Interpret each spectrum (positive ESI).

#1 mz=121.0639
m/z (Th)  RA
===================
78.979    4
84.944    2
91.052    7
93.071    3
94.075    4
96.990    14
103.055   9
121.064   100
Best ion formula, uncertain: C8H9O+. RT 0.5 min.

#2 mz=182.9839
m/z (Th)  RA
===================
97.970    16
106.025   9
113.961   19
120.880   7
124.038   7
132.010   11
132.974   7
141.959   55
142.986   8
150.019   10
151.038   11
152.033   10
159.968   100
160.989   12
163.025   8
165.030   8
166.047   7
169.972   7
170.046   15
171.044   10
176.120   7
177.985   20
Reads as inorganic or metal-containing ion. This scan alone may not settle the call. RT 0.5 min.

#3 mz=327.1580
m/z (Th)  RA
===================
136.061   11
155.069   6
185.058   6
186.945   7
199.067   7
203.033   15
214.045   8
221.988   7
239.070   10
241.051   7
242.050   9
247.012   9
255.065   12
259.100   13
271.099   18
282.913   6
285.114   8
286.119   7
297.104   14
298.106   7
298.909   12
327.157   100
C20H23O4+; most likely C20H22O4 as [M+H]+. No structure assigned. RT 0.6 min.

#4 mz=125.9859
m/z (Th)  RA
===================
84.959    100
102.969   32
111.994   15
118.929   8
Reads as calcium adduct ion (CaC3H4NO2+). RT 0.6 min.

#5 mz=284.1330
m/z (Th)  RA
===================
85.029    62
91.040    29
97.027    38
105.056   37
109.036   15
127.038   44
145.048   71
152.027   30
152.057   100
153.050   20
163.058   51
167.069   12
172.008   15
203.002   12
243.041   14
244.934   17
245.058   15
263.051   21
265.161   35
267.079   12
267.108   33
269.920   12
Best ion formula, uncertain: C10H22NO8+. This scan alone may not settle the call. Some main peaks are unassigned, so the spectrum may be mixed. RT 0.6 min.

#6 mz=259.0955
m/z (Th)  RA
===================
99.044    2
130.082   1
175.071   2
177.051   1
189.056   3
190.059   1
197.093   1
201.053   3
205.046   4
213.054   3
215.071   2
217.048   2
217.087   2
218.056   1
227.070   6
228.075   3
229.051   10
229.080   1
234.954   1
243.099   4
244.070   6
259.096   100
C15H15O4+; most likely C15H14O4 as [M+H]+. No structure assigned. RT 0.6 min.

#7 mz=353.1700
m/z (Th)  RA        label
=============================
85.029    4         C4H5O2+
134.063   4
148.076   38        C9H10NO+
150.083   3
160.075   64        C10H10NO+
161.078   6
172.074   3
185.012   2
191.116   8
203.023   3
235.000   5
266.956   3
292.014   3
302.067   3
310.127   14        C15H20NO6+ (loss of C2H5N)
322.130   24        C16H20NO6+ (loss of CH5N)
323.124   4         C15H19N2O6+ (loss of C2H6)
324.079   2
331.046   2
349.062   5
351.061   4
353.170   100       C17H25N2O6+ (precursor)
[M+H]+ of C17H24N2O6; a weak lead is CNCCc1c[nH]c2ccc(OC3OC(CO)C(O)C(O)C3O)cc12 or something close to it. RT 0.6 min.
Candidates for C17H24N2O6 [M+H]+, with the chance of each: 60% CNCCc1c[nH]c2ccc(OC3OC(CO)C(O)C(O)C3O)cc12; 3% CNCCc1c[nH]c2cc(OC3OC(CO)C(O)C(O)C3O)ccc12 (in silico); 37% something else

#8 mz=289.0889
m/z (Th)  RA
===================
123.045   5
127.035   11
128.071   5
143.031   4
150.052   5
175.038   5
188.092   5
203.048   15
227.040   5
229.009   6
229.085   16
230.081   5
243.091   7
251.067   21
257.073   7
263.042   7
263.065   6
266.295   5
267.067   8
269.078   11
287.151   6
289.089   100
Composition C10H18NaO8+; not identified further. This scan alone may not settle the call. RT 0.6 min.

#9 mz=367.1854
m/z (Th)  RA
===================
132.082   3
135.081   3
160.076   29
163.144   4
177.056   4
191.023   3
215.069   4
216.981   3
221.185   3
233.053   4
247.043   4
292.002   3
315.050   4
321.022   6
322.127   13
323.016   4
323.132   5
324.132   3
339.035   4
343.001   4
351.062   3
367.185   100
Composition C18H27N2O6+; not identified further. This scan alone may not settle the call. RT 0.6 min.

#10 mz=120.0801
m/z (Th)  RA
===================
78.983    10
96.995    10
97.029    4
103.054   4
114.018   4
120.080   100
Best ion formula, uncertain: C8H10N+. This scan alone may not settle the call. RT 0.7 min.

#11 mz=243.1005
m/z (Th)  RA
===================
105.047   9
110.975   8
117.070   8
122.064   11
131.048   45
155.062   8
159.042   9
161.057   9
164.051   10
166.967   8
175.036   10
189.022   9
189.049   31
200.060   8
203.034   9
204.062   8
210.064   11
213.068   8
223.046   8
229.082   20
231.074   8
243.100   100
Composition C15H15O3+; not identified further. This scan alone may not settle the call. RT 0.7 min.

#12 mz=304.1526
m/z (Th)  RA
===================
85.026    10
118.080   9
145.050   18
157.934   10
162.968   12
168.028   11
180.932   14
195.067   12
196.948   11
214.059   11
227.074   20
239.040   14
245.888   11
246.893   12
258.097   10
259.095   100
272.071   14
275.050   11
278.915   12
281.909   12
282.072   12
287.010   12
Best ion formula, uncertain: C17H22NO4+. This scan alone may not settle the call. Some main peaks are unassigned, so the spectrum may be mixed. RT 0.7 min.

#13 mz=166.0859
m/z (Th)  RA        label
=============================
84.956    4
85.055    1
86.954    1
103.052   3
120.080   100       C8H10N+ phenylalanine immonium
121.085   11
125.986   3
131.048   2
134.978   1
143.991   2
149.057   3
157.206   1
162.008   2
166.086   90        C9H12NO2+ (precursor)
C9H11NO2, seen as [M+H]+; assigned to Phenylalanine, NC(Cc1ccccc1)C(=O)O. Likely class: Carboxylic acids and derivatives. This scan alone may not settle the call. RT 0.7 min.
Candidates for C9H11NO2 [M+H]+, with the chance of each: 92% Phenylalanine, NC(Cc1ccccc1)C(=O)O; 8% something else

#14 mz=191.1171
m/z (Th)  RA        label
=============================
117.065   8
125.987   24
130.067   8
131.073   7
143.990   6
144.099   6
148.076   26        C9H10NO+ (loss of C2H5N)
151.012   6
154.004   9
155.019   9
160.043   5
160.074   100       C10H10NO+ (loss of CH5N)
161.058   17
161.083   23
161.971   10
166.986   7
167.027   8
179.998   9
180.028   15
188.035   14
189.044   14
191.113   36
C11H15N2O+; most likely C11H14N2O as [M+H]+. No structure assigned. Likely class: Indoles and derivatives. RT 0.8 min.
Candidates for C11H14N2O [M+H]+, with the chance of each: 32% Norpsilocin, CNCCc1c[nH]c2cccc(O)c12; 12% N-Methylserotonin, CNCCc1c[nH]c2ccc(O)cc12; 4% alline, CN1CCC2(O)c3ccccc3NC12; 52% something else

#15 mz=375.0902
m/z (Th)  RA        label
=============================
127.038   100       C6H7O3+
145.053   12
152.047   6
171.043   6         C11H7O2+
190.059   7
193.043   7
198.954   8
213.076   10        C10H13O5+
216.993   9
234.052   7
273.075   9
275.006   7
286.011   10
306.882   7
328.157   8
335.986   7
336.878   7
354.889   11
357.001   8
358.841   6
367.076   9
372.909   9
C15H19O11+; most likely C15H18O11 as [M+H]+. No structure assigned. This scan alone may not settle the call. RT 0.9 min.

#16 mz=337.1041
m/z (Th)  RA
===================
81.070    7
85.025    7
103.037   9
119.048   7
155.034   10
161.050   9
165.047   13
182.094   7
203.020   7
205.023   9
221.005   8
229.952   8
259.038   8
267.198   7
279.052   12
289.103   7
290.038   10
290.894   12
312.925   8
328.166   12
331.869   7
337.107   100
Best ion formula, uncertain: C18H18NaO5+. This scan alone may not settle the call. RT 0.9 min.

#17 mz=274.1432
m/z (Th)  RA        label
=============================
85.027    8
98.976    8
163.034   11
165.022   10
167.011   9
179.030   12
187.024   10
189.053   11        C11H9O3+ (loss of C5H11N)
196.018   13
198.975   15
201.054   14        C12H9O3+ (loss of C4H11N)
214.062   17
219.052   12
229.046   11
229.085   100       C14H13O3+ (loss of C2H7N)
234.950   18
236.028   24
238.014   12
244.933   10
256.134   10        C16H18NO2+ (loss of H2O)
257.947   12
272.163   9
C16H20NO3+; most likely C16H19NO3 as [M+H]+. No structure assigned. RT 1.0 min.

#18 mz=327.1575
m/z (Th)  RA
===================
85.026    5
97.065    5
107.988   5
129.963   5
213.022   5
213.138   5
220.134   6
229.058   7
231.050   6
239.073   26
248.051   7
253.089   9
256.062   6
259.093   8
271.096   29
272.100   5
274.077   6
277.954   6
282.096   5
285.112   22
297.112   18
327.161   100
Composition C20H23O4+; not identified further. This scan alone may not settle the call. RT 1.1 min.

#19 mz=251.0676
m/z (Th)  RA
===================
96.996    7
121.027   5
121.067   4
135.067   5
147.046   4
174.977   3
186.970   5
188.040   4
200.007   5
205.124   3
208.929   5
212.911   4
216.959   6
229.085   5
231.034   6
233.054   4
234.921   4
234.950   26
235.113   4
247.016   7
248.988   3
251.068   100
Best ion formula, uncertain: C14H12NaO3+. This ion alone may not settle the call. RT 1.1 min.

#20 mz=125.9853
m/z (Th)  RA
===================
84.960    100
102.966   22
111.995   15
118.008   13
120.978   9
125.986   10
Reads as calcium adduct ion (CaC3H4NO2+). This scan alone may not settle the call. RT 1.1 min.

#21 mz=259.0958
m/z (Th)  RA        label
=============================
105.033   3         C7H5O+
147.043   3         C9H7O2+
148.045   2
171.077   2
180.019   2
189.052   3
201.056   11
202.058   3
203.038   4
205.050   3         C11H9O4+ (loss of C4H6)
213.057   4
215.032   2         C12H7O4+ (loss of C3H8)
217.058   2
227.024   2
227.069   11        C14H11O3+ (loss of CH4O)
229.049   15        C13H9O4+ (loss of C2H6)
231.062   2
243.073   2
244.072   6
248.974   2
252.952   2
259.096   100       C15H15O4+ (precursor)
[M+H]+ of C15H14O4; a weak lead is Xanthoxyletin, COc1c2c(cc3oc(=O)ccc13)OC(C)(C)C=C2 or something close to it. Likely class: Coumarins and derivatives. RT 1.2 min.
Candidates for C15H14O4 [M+H]+, with the chance of each: 15% 4-methoxy-8,8-dimethylpyrano[2,3-f]chromen-2-one, COc1cc(=O)oc2c3c(ccc12)OC(C)(C)C=C3; 11% Xanthoxyletin, COc1c2c(cc3oc(=O)ccc13)OC(C)(C)C=C2; 6% 5-Methoxyseselin, COc1cc2c(c3oc(=O)ccc13)C=CC(C)(C)O2; 4% Alloxanthoxyletin, COc1cc2oc(=O)ccc2c2c1C=CC(C)(C)O2; 64% something else

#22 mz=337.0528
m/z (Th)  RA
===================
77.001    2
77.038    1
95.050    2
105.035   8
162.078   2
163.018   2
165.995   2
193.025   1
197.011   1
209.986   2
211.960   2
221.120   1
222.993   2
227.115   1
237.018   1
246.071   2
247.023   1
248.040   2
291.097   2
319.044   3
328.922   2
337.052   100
Composition C13H14NaO9+; not identified further. This ion alone may not settle the call. RT 1.2 min.

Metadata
Sample origin: Citrus sinensis
Instrument: maXis 4G
Preparation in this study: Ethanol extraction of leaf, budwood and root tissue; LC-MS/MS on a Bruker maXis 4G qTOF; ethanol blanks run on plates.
Extract: ethanol
Setting: orchard grove
Material: Leaf
Genotype: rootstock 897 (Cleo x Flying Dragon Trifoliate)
Disease rating: 2
Health: Survivor
Strain: Ruby Red scion
Title: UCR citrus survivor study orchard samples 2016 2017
